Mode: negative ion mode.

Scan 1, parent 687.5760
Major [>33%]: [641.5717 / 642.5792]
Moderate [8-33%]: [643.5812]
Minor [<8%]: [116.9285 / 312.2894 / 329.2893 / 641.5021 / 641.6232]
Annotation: Likely inorganic or metal-containing ion. Retention time: 10.5 min.

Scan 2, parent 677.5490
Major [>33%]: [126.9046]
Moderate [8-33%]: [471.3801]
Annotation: Likely inorganic or metal-containing ion. This scan alone may not settle the call. Retention time: 10.5 min.

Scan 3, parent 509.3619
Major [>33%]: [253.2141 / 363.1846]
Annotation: Ion formula probably C33H49O4-. This scan alone may not settle the call. Much of the strong signal is not assigned to this ion. Retention time: 10.5 min.

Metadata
Source: Asparagopsis taxiformis
Acquired on: Bruker timsTOF
Study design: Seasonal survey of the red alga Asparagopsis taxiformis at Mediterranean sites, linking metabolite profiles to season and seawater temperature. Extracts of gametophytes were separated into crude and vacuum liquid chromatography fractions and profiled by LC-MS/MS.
Time: Summer
Material: gametophyte thalli
Sampling year: 2021
This injection: fractiontype: H'
Data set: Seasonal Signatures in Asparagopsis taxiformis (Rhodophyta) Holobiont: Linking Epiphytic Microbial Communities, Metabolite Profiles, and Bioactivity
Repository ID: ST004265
